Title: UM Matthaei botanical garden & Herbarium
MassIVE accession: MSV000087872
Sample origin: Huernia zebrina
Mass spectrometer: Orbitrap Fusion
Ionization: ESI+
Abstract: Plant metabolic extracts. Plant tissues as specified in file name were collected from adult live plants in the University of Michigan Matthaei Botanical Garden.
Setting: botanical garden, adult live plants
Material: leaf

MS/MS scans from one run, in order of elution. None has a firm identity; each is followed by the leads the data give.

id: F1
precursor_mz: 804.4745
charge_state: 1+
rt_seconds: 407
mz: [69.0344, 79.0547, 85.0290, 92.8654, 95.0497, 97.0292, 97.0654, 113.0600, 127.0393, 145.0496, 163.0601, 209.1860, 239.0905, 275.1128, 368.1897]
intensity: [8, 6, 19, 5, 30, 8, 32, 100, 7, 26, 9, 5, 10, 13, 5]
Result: Ion C40H70NO15+, likely [M+NH4]+ of C40H66O15; structure open. Confidence 0.74.
Fragment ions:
  m/z 69.0344 C4H5O+
  m/z 79.0547 C6H7+
  m/z 85.0290 C4H5O2+
  m/z 95.0497 C6H7O+
  m/z 97.0292 C5H5O2+
  m/z 97.0654 C6H9O+
  m/z 113.0600 C6H9O2+
  m/z 163.0601 C6H11O5+
  m/z 239.0905 C12H15O5+
  m/z 275.1128 C12H19O7+

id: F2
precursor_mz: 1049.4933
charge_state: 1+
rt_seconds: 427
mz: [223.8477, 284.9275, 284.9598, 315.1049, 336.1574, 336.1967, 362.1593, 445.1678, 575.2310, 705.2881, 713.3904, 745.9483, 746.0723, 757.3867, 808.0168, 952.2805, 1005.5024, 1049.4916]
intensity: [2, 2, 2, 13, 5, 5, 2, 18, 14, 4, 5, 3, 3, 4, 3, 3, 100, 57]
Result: Ion C51H78NaO21+, likely [M+Na]+ of C51H78O21; structure open. Confidence 0.80.
Fragment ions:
  m/z 315.1049 C12H20NaO8+
  m/z 445.1678 C18H30NaO11+
  m/z 1005.5024 C50H78NaO19+
  m/z 1049.4916 C51H78NaO21+ precursor

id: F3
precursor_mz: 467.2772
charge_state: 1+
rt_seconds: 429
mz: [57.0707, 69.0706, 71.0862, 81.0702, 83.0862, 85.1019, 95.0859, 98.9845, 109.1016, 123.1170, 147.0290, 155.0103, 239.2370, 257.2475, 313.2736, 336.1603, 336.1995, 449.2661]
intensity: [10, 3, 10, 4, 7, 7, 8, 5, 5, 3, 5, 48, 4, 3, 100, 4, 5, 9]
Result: Best ion formula, uncertain: C22H44O8P+. Confidence 0.68.
Fragment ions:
  m/z 57.0707 C4H9+
  m/z 71.0862 C5H11+
  m/z 83.0862 C6H11+
  m/z 85.1019 C6H13+
  m/z 95.0859 C7H11+
  m/z 98.9845 H4O4P+
  m/z 109.1016 C8H13+
  m/z 147.0290 C5H7O5+
  m/z 155.0103 C3H8O5P+
  m/z 239.2370 C16H31O+
  m/z 313.2736 C19H37O3+
  m/z 449.2661 C22H42O7P+

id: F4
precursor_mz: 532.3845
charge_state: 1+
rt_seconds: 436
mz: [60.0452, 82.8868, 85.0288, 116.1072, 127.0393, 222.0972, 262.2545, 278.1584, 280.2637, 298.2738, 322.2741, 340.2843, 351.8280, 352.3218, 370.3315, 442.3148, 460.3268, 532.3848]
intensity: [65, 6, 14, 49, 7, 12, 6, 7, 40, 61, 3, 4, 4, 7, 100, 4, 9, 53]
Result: Best ion formula, uncertain: C28H54NO8+. Confidence 0.81.
Fragment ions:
  m/z 60.0452 C2H6NO+
  m/z 85.0288 C4H5O2+
  m/z 116.1072 C6H14NO+
  m/z 222.0972 C8H16NO6+
  m/z 262.2545 C18H32N+
  m/z 280.2637 C18H34NO+
  m/z 298.2738 C18H36NO2+
  m/z 352.3218 C22H42NO2+
  m/z 370.3315 C22H44NO3+
  m/z 442.3148 C24H44NO6+
  m/z 460.3268 C24H46NO7+
  m/z 532.3848 C28H54NO8+ precursor

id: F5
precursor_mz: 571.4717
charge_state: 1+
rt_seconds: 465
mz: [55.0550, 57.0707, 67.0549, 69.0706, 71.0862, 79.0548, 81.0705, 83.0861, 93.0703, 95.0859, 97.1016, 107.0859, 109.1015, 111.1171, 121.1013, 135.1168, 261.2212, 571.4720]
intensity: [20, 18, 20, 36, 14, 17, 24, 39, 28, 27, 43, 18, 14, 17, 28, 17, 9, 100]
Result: Best ion formula, uncertain: C37H63O4+.
Fragment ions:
  m/z 55.0550 C4H7+
  m/z 57.0707 C4H9+
  m/z 67.0549 C5H7+
  m/z 69.0706 C5H9+
  m/z 71.0862 C5H11+
  m/z 79.0548 C6H7+
  m/z 81.0705 C6H9+
  m/z 83.0861 C6H11+
  m/z 93.0703 C7H9+
  m/z 95.0859 C7H11+
  m/z 97.1016 C7H13+
  m/z 107.0859 C8H11+
  m/z 109.1015 C8H13+
  m/z 111.1171 C8H15+
  m/z 121.1013 C9H13+
  m/z 135.1168 C10H15+
  m/z 261.2212 C18H29O+
  m/z 571.4720 C37H63O4+ precursor

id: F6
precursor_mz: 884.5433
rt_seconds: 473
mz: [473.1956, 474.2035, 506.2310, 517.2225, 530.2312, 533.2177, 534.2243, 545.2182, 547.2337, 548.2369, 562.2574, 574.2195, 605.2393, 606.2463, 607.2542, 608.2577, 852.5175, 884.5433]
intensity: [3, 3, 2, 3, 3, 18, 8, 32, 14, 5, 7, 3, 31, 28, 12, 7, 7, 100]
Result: Best ion formula, uncertain: C55H71N4O6+. The selected precursor is its M+1 isotope peak. Confidence 0.57.

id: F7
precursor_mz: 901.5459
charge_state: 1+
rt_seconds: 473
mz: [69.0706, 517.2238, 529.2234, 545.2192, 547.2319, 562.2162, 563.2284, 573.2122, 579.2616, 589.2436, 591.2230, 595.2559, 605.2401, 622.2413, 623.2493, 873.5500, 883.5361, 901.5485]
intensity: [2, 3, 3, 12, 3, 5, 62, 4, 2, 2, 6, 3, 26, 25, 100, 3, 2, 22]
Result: [M+H]+ of C55H72N4O7; a weak lead is C=CC1=C(C)C2=NC1=CC1=NC(=C(CC)C1=CO)C=c1[nH]c3c(c1C)C(=O)C(O)(C(=O)OC)C=3C1=NC(=C2)C(C)C1CCC(=O)OCC=C(C)CCCC(C)CCCC(C)CCCC(C)C or something close to it. Confidence 0.51.
Structure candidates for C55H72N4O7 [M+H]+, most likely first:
  C=CC1=C(C)C2=NC1=CC1=NC(=C(CC)C1=CO)C=c1[nH]c3c(c1C)C(=O)C(O)(C(=O)OC)C=3C1=NC(=C2)C(C)C1CCC(=O)OCC=C(C)CCCC(C)CCCC(C)CCCC(C)C 0.51
  something else 0.49
Fragment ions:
  m/z 545.2192 C33H29N4O4+
  m/z 563.2284 C33H31N4O5+
  m/z 573.2122 C34H29N4O5+
  m/z 591.2230 C34H31N4O6+
  m/z 605.2401 C35H33N4O6+
  m/z 622.2413 C35H34N4O7+•
  m/z 623.2493 C35H35N4O7+
  m/z 901.5485 C55H73N4O7+ precursor

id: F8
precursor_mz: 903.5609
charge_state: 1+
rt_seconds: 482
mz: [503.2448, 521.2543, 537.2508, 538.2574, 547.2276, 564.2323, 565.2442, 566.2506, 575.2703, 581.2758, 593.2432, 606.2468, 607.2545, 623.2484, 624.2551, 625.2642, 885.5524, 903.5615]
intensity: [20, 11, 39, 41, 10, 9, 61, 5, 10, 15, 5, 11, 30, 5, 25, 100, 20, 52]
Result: [M+H]+ of C55H74N4O7; a weak lead is C=Cc1c(C)c2cc3nc(c4c5nc(cc6[nH]c(cc1[nH]2)c(C)c6CC)C(C)=C5C(=O)OC4(O)C(=O)OC)C(CCC(=O)OCC=C(C)CCCC(C)CCCC(C)CCCC(C)C)C3C or something close to it. Confidence 0.62.
Structure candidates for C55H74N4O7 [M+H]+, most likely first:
  C=Cc1c(C)c2cc3nc(c4c5nc(cc6[nH]c(cc1[nH]2)c(C)c6CC)C(C)=C5C(=O)OC4(O)C(=O)OC)C(CCC(=O)OCC=C(C)CCCC(C)CCCC(C)CCCC(C)C)C3C 0.62
  something else 0.38
Fragment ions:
  m/z 537.2508 C32H33N4O4+
  m/z 565.2442 C33H33N4O5+
  m/z 581.2758 C34H37N4O5+
  m/z 606.2468 C37H36NO7+
  m/z 607.2545 C35H35N4O6+
  m/z 623.2484 C35H35N4O7+
  m/z 625.2642 C35H37N4O7+
  m/z 885.5524 C55H73N4O6+
  m/z 903.5615 C55H75N4O7+ precursor

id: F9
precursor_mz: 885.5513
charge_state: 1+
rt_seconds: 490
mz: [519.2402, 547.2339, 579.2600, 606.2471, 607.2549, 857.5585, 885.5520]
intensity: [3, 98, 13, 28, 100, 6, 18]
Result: [M+H]+ of C55H72N4O6; a weak lead is Pheophytin-b, C=Cc1c(C)c2cc3nc(c4c5[nH]c(cc6nc(cc1[nH]2)C(C=O)=C6CC)c(C)c5C(=O)C4C(=O)OC)C(CCC(=O)OCC=C(C)CCCC(C)CCCC(C)CCCC(C)C)C3C or something close to it. Likely class: Tetrapyrroles and derivatives. Confidence 0.67.
Structure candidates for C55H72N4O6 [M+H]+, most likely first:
  Pheophytin-b, C=Cc1c(C)c2cc3nc(c4c5[nH]c(cc6nc(cc1[nH]2)C(C=O)=C6CC)c(C)c5C(=O)C4C(=O)OC)C(CCC(=O)OCC=C(C)CCCC(C)CCCC(C)CCCC(C)C)C3C 0.67
  something else 0.33
Fragment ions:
  m/z 547.2339 C33H31N4O4+
  m/z 579.2600 C34H35N4O5+
  m/z 606.2471 C35H34N4O6+•
  m/z 607.2549 C35H35N4O6+
  m/z 857.5585 C54H73N4O5+
  m/z 885.5520 C55H73N4O6+ precursor

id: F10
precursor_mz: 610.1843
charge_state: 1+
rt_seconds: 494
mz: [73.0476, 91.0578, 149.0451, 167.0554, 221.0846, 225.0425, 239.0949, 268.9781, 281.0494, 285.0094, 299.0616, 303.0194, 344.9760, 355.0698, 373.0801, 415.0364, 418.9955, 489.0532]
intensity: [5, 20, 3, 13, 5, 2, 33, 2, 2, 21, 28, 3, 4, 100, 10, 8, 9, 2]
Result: Reads as siloxane background ion. Confidence 0.95.

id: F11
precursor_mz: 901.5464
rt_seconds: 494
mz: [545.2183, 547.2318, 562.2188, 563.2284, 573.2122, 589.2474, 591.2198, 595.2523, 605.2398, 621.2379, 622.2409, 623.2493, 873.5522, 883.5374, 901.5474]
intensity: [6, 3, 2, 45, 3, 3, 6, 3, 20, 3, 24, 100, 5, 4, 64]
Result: [M+H]+ of C55H72N4O7; a weak lead is C=CC1=C(C)C2=NC1=CC1=NC(=C(CC)C1=CO)C=c1[nH]c3c(c1C)C(=O)C(O)(C(=O)OC)C=3C1=NC(=C2)C(C)C1CCC(=O)OCC=C(C)CCCC(C)CCCC(C)CCCC(C)C or something close to it. Confidence 0.50.
Structure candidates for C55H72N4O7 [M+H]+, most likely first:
  C=CC1=C(C)C2=NC1=CC1=NC(=C(CC)C1=CO)C=c1[nH]c3c(c1C)C(=O)C(O)(C(=O)OC)C=3C1=NC(=C2)C(C)C1CCC(=O)OCC=C(C)CCCC(C)CCCC(C)CCCC(C)C 0.50
  something else 0.50
Fragment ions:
  m/z 545.2183 C33H29N4O4+
  m/z 563.2284 C33H31N4O5+
  m/z 605.2398 C35H33N4O6+
  m/z 622.2409 C35H34N4O7+•
  m/z 623.2493 C35H35N4O7+
  m/z 873.5522 C54H73N4O6+
  m/z 883.5374 C55H71N4O6+
  m/z 901.5474 C55H73N4O7+ precursor

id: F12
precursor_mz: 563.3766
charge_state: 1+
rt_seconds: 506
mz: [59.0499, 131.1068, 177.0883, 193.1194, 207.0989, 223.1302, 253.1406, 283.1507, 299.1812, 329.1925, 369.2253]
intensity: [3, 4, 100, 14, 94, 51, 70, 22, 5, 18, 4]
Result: Ranked ion formulas (unconfirmed): C27H56NaO10+ 0.20.

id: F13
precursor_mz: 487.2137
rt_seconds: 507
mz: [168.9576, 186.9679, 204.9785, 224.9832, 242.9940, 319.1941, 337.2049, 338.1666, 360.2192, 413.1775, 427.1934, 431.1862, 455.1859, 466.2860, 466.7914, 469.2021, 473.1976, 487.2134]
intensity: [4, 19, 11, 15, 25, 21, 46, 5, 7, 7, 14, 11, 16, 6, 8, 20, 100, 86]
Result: Mass differences fit H2O to 469.2021, C2H4O2 to 427.1934. Ranked ion formulas (unconfirmed): C26H32N4NaO2S+ 0.09.
